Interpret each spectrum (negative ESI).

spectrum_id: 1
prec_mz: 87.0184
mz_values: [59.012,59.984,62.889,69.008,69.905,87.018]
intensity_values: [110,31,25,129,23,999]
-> Losses from the precursor: H2O to 69.008. Small ions: 69.008 C2HN2O-, 59.012 C2H3O2-. The spectrum may be mixed. Eluted at 449 s. Collision energy 30.

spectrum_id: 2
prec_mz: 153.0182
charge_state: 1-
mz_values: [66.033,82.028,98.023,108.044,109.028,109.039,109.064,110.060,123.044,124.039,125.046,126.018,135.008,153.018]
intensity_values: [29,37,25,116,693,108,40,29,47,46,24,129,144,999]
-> Ion C7H5O4-, likely [M-H]- of C7H6O4; structure open. Likely class: Benzene and substituted derivatives. Estimated probability 0.86. Eluted at 437 s. Collision energy 30.
Annotated peaks: m/z 153.018 C7H5O4- (precursor) | m/z 109.028 C6H5O2- (loss of CO2)
Ranked candidates for C7H6O4 [M-H]-: 2-hydroxy-4-oxocyclohexa-1,5-diene-1-carboxylic acid, O=C1C=CC(C(=O)O)=C(O)C1, p=16% | 2,3-Dihydroxybenzoic acid, O=C(O)c1cccc(O)c1O, p=4% | 2,6-Dihydroxybenzoic acid, O=C(O)c1c(O)cccc1O, p=4% | other, p=76%

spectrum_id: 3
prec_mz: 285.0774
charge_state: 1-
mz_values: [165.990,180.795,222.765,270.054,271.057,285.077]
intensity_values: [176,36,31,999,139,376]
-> Probably not a sample metabolite as such: iron adduct ion, FeC13H20NONa-. Estimated probability 0.64. Eluted at 458 s. Collision energy 30.

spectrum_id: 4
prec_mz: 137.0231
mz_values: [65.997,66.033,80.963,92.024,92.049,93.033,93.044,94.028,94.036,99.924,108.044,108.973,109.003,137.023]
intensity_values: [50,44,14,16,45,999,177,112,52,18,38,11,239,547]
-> Losses from the precursor: CO2 to 93.033. Tentative formulas, best first: C7H5O3- (26% of fragment height). If right, neutral C7H6O3, [M-H]-. The spectrum may be mixed. Eluted at 452 s. Collision energy 30.

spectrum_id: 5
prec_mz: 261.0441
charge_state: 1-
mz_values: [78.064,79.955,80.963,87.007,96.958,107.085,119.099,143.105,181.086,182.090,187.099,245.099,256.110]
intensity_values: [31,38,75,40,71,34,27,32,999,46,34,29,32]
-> Ion formula probably C10H13O6S-. Estimated probability 0.89. Eluted at 445 s. Collision energy 30.
Annotated peaks: m/z 181.086 C10H13O3- (loss of SO3) | m/z 96.958 HO4S- | m/z 80.963 HO3S-

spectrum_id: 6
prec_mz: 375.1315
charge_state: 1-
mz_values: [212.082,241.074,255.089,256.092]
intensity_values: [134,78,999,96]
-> [M-H]- of C17H20N4O6, probably Riboflavin, Cc1cc2nc3c(=O)[nH]c(=O)nc-3n(CC(O)C(O)C(O)CO)c2cc1C. Estimated probability 0.79. Eluted at 455 s. Collision energy 30.
Annotated peaks: m/z 255.089 C13H11N4O2- (*Cn1c2nc(=O)[nH]c(=O)c-2nc2cc(C)c(C)cc21) | m/z 241.074 C12H9N4O2- (*n1c2nc(=O)[nH]c(=O)c-2nc2cc(C)c(C)cc21)
Ranked candidates for C17H20N4O6 [M-H]-: Riboflavin, Cc1cc2nc3c(=O)[nH]c(=O)nc-3n(CC(O)C(O)C(O)CO)c2cc1C, p=79% | Cc1cc(CC(O)C(O)C(O)CO)c2nc3[nH]c(=O)[nH]c(=O)c3nc2c1C, p=7% | Cc1cc2nc(-c3nnco3)c(=O)n(CC(O)C(O)C(O)CO)c2cc1C, p=4% | other, p=10%

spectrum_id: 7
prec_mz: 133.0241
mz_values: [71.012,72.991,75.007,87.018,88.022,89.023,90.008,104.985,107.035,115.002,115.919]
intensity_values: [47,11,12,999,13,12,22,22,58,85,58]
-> Losses from the precursor: CH2O2 to 87.018. Tentative formulas, best first: C3H5N2O4- (62% of fragment height). Eluted at 449 s. Collision energy 30.

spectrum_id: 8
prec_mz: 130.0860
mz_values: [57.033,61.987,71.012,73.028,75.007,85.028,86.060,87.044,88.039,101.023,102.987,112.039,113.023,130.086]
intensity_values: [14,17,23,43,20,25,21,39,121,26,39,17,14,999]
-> Ion formula probably C6H12NO2-. Estimated probability 0.89. Eluted at 454 s. Collision energy 30.
Annotated peaks: m/z 130.086 C6H12NO2- (precursor) | m/z 88.039 C3H6NO2- (loss of C3H6) | m/z 87.044 C4H7O2- (loss of C2H5N) | m/z 86.060 C4H8NO- (loss of C2H4O) | m/z 85.028 C4H5O2- (loss of C2H7N) | m/z 73.028 C3H5O2- (loss of C3H7N) | m/z 71.012 C3H3O2- (loss of C3H9N) | m/z 57.033 C3H5O- (loss of C3H7NO)

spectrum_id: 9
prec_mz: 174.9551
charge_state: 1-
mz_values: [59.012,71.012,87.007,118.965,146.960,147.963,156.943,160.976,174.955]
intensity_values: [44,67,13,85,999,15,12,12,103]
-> Likely inorganic or metal-containing ion. Estimated probability 0.80. Eluted at 457 s. Collision energy 30.

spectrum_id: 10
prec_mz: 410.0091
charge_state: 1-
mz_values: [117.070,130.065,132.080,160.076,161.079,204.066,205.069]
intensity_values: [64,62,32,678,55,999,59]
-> Tentative formulas, best first: C17H13ClNO7S- (100% of fragment height); C12H13NO13P- (100% of fragment height). Eluted at 450 s. Collision energy 30.

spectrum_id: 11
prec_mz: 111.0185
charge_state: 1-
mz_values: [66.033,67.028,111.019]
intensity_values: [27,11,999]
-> Ion formula probably C4H3N2O2-. This scan alone may not settle the call. Eluted at 453 s. Collision energy 30.

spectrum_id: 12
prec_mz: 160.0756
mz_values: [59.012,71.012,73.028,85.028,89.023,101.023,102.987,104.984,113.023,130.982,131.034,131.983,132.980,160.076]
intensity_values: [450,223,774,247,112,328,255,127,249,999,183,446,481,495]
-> Not annotated. Eluted at 449 s. Collision energy 30.

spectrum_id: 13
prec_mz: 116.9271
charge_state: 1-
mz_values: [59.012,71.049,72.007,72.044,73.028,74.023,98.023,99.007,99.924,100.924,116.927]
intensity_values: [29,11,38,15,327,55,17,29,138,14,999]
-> Unknown. Eluted at 458 s. Collision energy 30.

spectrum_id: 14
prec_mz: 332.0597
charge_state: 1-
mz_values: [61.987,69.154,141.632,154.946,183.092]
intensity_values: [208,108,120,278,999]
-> Ion formula probably C11H15ClN5O3S-. Another ion of the same compound would help confirm this. Estimated probability 0.65. Eluted at 443 s. Collision energy 30.
Annotated peaks: m/z 183.092 C9H15N2S-

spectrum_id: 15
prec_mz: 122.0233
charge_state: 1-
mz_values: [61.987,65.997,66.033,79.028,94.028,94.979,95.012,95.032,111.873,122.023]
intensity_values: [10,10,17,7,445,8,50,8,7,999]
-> Ion C6H4NO2-, likely [M-H]- of C6H5NO2; structure open. Estimated probability 0.89. Eluted at 455 s. Collision energy 30.
Annotated peaks: m/z 122.023 C6H4NO2- (precursor) | m/z 95.012 C5H3O2- (loss of HCN) | m/z 94.028 C5H4NO- (loss of CO)

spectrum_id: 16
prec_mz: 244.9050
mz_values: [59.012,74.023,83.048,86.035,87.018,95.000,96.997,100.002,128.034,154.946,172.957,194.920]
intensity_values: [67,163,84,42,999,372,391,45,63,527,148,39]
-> Unassigned. Eluted at 449 s. Collision energy 30.

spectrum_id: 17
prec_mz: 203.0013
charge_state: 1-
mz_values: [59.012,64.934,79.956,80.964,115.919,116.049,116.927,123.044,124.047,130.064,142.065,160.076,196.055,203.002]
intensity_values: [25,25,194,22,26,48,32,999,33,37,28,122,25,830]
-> Ion C7H7O5S-, likely [M-H]- of C7H8O5S; structure open. Likely class: Organic sulfuric acids and derivatives. This scan alone may not settle the call. Estimated probability 0.93. Eluted at 457 s. Collision energy 30.
Annotated peaks: m/z 203.002 C7H7O5S- (precursor) | m/z 123.044 C7H7O2- (loss of SO3)
Ranked candidates for C7H8O5S [M-H]-: 2-Methoxyphenol sulfate, COc1ccccc1OS(=O)(=O)O, p=23% | 3-Methoxyphenol sulfate, COc1cccc(OS(=O)(=O)O)c1, p=7% | other, p=70%

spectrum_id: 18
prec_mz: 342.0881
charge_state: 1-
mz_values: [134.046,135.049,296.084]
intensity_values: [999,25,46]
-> [M+HCOO]- of C11H15N5O3S, probably 5'-methylthioadenosine, CSCC1OC(n2cnc3c(N)ncnc32)C(O)C1O. Estimated probability 0.82. Eluted at 443 s. Collision energy 30.
Ranked candidates for C11H15N5O3S [M+HCOO]-: 5'-methylthioadenosine, CSCC1OC(n2cnc3c(N)ncnc32)C(O)C1O, p=82% | other, p=18%

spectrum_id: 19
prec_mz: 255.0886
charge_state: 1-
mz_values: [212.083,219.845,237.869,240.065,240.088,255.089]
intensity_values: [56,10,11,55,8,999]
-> Losses from the precursor: HNCO to 212.083. Tentative formulas, best first: C13H11N4O2- (61% of fragment height). If right, neutral C13H12N4O2, [M-H]-. Eluted at 455 s. Collision energy 30.

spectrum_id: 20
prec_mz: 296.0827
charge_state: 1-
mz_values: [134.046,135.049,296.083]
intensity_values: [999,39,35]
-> Likely 5'-methylthioadenosine, CSCC1OC(n2cnc3c(N)ncnc32)C(O)C1O or a close isomer (C11H15N5O3S, [M-H]-). Estimated probability 0.75. Eluted at 443 s. Collision energy 30.
Annotated peaks: m/z 296.083 C11H14N5O3S- (precursor) | m/z 134.046 C5H4N5-
Ranked candidates for C11H15N5O3S [M-H]-: 5'-methylthioadenosine, CSCC1OC(n2cnc3c(N)ncnc32)C(O)C1O, p=21% | other, p=79%

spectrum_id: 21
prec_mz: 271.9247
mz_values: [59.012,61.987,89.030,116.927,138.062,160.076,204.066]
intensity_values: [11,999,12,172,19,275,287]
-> Likely inorganic or metal-containing ion. Estimated probability 0.80. Eluted at 451 s. Collision energy 30.

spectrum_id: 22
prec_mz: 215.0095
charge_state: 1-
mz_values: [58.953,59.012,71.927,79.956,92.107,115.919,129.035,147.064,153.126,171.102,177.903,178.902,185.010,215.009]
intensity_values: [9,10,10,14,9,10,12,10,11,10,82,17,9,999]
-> Likely inorganic or metal-containing ion. This scan alone may not settle the call. Estimated probability 0.78. Eluted at 451 s. Collision energy 30.

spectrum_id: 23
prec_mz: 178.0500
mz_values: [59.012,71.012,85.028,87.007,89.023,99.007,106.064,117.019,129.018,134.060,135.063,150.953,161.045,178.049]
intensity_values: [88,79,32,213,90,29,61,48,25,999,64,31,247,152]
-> Losses from the precursor: CO2 to 134.060. Small ions: 71.012 C3H3O2-, 59.012 C2H3O2-. Eluted at 435 s. Collision energy 30.

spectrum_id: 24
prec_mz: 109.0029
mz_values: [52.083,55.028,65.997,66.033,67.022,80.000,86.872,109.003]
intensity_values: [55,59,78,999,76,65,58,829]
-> Ion formula probably C4HN2O2-. Possibly formed in the source. Eluted at 452 s. Collision energy 30.

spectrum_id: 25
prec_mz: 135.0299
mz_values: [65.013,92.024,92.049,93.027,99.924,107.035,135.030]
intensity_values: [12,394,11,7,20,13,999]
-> Composition C5H3N4O-; not identified further. Likely class: Imidazopyrimidines. This scan alone may not settle the call. Estimated probability 0.98. Eluted at 452 s. Collision energy 30.
Annotated peaks: m/z 135.030 C5H3N4O- (precursor) | m/z 92.024 C4H2N3- (loss of HNCO)

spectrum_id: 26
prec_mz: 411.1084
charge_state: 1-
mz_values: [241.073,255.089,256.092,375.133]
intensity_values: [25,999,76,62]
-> [M+Cl]- of C17H20N4O6, probably Riboflavin, Cc1cc2nc3c(=O)[nH]c(=O)nc-3n(CC(O)C(O)C(O)CO)c2cc1C. Likely class: Pteridines and derivatives. Estimated probability 0.75. Eluted at 456 s. Collision energy 30.
Ranked candidates for C17H20N4O6 [M+Cl]-: Riboflavin, Cc1cc2nc3c(=O)[nH]c(=O)nc-3n(CC(O)C(O)C(O)CO)c2cc1C, p=75% | Cc1cc2nc(-c3nnco3)c(=O)n(CC(O)C(O)C(O)CO)c2cc1C, p=7% | Cc1cc(CC(O)C(O)C(O)CO)c2nc3[nH]c(=O)[nH]c(=O)c3nc2c1C, p=5% | Cc1cc2nc3[nH]c(=O)n(CC(O)C(O)C(O)CO)c(=O)c3nc2cc1C, p=5% | Cc1cccc2c1nc1c(=O)n(C)c(=O)nc-1n2CC(O)C(O)C(O)CO, p=4% | other, p=4%

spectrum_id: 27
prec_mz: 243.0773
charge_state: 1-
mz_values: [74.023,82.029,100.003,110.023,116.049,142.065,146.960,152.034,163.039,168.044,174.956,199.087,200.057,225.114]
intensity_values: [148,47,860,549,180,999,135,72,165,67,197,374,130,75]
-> Losses from the precursor: CO2 to 199.087. Tentative formulas, best first: C13H11N2O3- (77% of fragment height). If right, neutral C13H12N2O3, [M-H]-. Assuming C13H11N2O3-: peaks explained: 199.087 C12H11N2O-, 168.044 C11H6NO-, 163.039 C9H7O3-, 152.034 C7H6NO3-, 142.065 C10H8N-, 116.049 C8H6N-, 110.023 C5H4NO2-, 100.003 C3H2NO3-, 82.029 C4H4NO-, 74.023 C2H4NO2-. The spectrum may be mixed. Eluted at 447 s. Collision energy 30.

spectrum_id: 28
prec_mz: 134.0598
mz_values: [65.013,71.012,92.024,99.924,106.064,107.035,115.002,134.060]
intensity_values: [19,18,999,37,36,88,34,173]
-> Ion formula probably C8H8NO-. The spectrum may be mixed. Eluted at 436 s. Collision energy 30.

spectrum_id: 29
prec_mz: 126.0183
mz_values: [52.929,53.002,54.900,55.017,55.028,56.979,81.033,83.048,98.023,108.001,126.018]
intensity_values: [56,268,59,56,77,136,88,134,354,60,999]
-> Ion C5H4NO3-, likely [M-H]- of C5H5NO3; structure open. Estimated probability 0.76. The spectrum may be mixed. Eluted at 445 s. Collision energy 30.
Annotated peaks: m/z 126.018 C5H4NO3- (precursor) | m/z 98.023 C4H4NO2- (loss of CO) | m/z 55.017 C3H3O- (loss of C2HNO2) | m/z 53.002 C3HO- (loss of C2H3NO2)

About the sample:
Sample origin: Mus musculus
Instrument: Thermo Q Exactive Orbitrap
Material: kidney
Treatment: unilateral ischemia-reperfusion (UIR)
Time: day 21 after surgery
Method: negative mode
Strain: C57BL/6
Sample metadata: fg-4592(10 mg/kg): 10
Dataset: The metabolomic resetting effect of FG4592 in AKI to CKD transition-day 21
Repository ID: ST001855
